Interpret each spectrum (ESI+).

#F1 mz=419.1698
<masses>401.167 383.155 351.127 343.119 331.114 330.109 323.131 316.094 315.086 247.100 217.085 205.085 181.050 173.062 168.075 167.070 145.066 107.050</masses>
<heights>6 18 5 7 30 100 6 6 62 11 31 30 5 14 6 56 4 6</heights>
The ion is C22H27O8+. Retention time: 3.3 min.

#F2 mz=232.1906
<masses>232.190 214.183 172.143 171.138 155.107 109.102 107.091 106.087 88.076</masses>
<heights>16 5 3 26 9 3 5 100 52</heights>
Tentatively N,N-bis(2-hydroxyethyl)octanamide, CCCCCCCC(=O)N(CCO)CCO (C12H25NO3, [M+H]+). Likely class: Fatty Acyls. (p = 0.60). Retention time: 3.3 min.
Ranked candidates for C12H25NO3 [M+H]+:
- N,N-bis(2-hydroxyethyl)octanamide, CCCCCCCC(=O)N(CCO)CCO: 0.60
- something else: 0.40

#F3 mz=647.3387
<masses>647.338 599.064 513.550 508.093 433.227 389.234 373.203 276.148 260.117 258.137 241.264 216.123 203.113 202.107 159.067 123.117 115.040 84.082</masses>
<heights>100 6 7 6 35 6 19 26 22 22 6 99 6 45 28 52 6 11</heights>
Fragments with one fitting formula: 159.067 C8H7N4+, 123.117 C9H15+. No confident formula. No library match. Retention time: 3.3 min.

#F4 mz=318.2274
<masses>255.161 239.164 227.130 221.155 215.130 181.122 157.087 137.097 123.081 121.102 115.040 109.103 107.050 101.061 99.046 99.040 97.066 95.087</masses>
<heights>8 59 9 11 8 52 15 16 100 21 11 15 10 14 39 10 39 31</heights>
Tentative composition C16H32NO5+. Retention time: 3.3 min.

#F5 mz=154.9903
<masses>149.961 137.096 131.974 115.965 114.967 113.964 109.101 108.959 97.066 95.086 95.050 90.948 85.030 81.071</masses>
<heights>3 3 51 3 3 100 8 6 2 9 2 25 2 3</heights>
Reads as iron adduct ion (FeC4H7N2O+). (p = 0.92). Retention time: 3.3 min.

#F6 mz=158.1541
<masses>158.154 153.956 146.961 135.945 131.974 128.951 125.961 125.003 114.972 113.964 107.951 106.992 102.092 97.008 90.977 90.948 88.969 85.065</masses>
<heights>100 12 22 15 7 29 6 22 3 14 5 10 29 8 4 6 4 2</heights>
Precursor loses C4H8 to 102.092. Tentative composition C9H20NO+. Retention time: 3.4 min.

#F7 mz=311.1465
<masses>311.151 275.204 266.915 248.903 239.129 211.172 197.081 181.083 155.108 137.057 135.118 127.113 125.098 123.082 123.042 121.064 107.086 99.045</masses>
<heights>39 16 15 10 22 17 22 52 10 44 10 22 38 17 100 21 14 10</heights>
Tentative composition C14H24NaO6+. The call may need more than this one scan. (p = 0.70). Retention time: 3.4 min.

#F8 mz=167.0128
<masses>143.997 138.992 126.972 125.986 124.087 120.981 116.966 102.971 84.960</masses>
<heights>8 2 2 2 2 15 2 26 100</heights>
Likely inorganic or metal-containing ion. (p = 0.80). Retention time: 3.4 min.

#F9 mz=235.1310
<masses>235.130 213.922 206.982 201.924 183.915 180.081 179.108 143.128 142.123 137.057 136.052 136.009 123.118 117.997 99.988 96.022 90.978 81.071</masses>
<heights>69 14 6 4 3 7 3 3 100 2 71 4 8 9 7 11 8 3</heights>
The ion is C12H20NaO3+. Another ion of the same compound would help confirm this. Some main peaks are unassigned, so the spectrum may be mixed. Retention time: 3.4 min.

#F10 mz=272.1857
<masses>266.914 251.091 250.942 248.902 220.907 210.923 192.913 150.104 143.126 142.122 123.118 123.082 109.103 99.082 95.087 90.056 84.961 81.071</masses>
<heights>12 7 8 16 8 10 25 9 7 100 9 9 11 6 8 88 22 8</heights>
C14H26NO4+; most likely C14H25NO4 as [M+H]+. No structure assigned. (p = 0.74). Retention time: 3.4 min.

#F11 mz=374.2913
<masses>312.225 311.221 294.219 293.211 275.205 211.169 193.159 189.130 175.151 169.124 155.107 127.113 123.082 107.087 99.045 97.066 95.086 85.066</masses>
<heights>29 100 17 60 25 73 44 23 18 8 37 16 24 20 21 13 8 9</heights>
Tentative composition C20H40NO5+. This scan alone may not settle the call. (p = 0.83). Retention time: 3.4 min.

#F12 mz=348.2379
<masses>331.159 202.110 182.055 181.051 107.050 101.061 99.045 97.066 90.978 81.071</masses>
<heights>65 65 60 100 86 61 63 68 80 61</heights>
Tentative composition C17H34NO6+. (p = 0.68). Retention time: 3.4 min.

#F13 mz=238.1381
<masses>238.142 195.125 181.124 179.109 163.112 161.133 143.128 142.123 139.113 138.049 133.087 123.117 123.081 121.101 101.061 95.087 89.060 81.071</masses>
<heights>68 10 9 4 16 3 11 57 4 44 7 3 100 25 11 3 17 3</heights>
Fragments with one fitting formula: 163.112 C11H15O+, 121.101 C9H13+. No confident formula. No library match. Retention time: 3.4 min.

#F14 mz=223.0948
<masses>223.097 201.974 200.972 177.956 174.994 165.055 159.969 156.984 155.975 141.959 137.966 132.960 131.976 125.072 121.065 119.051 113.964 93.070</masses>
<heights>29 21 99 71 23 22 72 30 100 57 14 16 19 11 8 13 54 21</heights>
C10H16NaO4+; most likely C10H16O4 as [M+Na]+. No structure assigned. Some main peaks are unassigned, so the spectrum may be mixed. Retention time: 3.5 min.

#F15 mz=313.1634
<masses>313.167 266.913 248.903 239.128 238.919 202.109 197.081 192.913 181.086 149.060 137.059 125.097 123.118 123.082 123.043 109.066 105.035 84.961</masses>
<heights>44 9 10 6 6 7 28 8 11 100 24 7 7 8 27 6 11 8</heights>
Fragments with one fitting formula: 125.097 C8H13O+. No confident formula. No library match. Retention time: 3.5 min.

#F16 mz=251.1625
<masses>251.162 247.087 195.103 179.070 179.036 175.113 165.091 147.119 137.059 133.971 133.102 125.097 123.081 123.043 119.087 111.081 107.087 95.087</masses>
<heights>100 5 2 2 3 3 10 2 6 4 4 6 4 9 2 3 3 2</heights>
No confident formula. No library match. Retention time: 3.5 min.

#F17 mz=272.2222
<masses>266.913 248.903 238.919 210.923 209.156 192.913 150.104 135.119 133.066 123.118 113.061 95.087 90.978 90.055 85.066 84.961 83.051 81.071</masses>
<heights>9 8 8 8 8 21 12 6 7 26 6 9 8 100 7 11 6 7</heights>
[M+H]+ of C15H29NO3; a weak lead is 2-(dodecanoylamino)propanoic acid, CCCCCCCCCCCC(=O)NC(C)C(=O)O or something close to it. (p = 0.60). Retention time: 3.6 min.

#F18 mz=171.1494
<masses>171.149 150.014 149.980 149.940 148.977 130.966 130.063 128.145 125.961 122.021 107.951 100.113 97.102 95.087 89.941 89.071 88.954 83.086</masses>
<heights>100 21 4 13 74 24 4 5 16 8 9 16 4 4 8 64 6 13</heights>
Tentative composition C9H19N2O+. Retention time: 3.6 min.

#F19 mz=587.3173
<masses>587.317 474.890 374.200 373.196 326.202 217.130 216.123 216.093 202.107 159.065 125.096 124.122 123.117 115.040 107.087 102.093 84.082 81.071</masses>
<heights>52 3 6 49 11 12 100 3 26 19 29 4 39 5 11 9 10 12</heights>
Fragments with one fitting formula: 159.065 C7H11O4+, 125.096 C8H13O+, 123.117 C9H15+. No confident formula. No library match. Retention time: 3.6 min.

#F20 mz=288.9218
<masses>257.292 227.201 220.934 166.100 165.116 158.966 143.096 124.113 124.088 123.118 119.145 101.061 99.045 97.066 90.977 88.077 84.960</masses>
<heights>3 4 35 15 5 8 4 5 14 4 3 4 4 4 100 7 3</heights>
Likely inorganic or metal-containing ion. (p = 0.80). Retention time: 3.6 min.

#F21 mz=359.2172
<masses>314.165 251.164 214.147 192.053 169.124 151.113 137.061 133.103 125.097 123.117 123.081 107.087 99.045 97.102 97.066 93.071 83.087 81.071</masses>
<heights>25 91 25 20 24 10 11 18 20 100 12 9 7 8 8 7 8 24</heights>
C17H31N2O6+; most likely C17H27NO6 as [M+NH4]+. No structure assigned. This scan alone may not settle the call. (p = 0.81). Retention time: 3.6 min.

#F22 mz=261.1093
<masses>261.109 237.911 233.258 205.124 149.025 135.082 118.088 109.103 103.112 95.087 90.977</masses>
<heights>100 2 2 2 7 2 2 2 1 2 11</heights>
Tentative composition C13H18NaO4+. This scan alone may not settle the call. Retention time: 3.6 min.

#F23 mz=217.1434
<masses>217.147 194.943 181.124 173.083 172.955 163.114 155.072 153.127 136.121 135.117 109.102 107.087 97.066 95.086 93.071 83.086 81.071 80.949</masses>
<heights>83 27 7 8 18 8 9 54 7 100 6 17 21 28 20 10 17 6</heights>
Precursor loses CH2O2 + H2O to 153.127. Fragments with one fitting formula: 95.086 C7H11+. No confident formula. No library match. Retention time: 3.6 min.

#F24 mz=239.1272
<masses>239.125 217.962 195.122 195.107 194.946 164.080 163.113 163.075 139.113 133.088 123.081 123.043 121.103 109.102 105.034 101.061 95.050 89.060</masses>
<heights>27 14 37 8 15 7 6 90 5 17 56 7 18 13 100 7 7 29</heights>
The ion is C13H19O4+. This scan alone may not settle the call. (p = 0.90). Retention time: 3.6 min.

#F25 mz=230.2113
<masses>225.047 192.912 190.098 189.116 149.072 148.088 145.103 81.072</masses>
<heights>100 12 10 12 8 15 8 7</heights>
Tentative composition C13H28NO2+. Retention time: 3.7 min.

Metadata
Listed for the study as a whole: Homo sapiens, environmental samples
Instrument: Orbitrap (Q-Exactive)
Preparation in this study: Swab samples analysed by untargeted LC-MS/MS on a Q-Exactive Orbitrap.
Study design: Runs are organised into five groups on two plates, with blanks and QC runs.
Sample metadata: material: swab
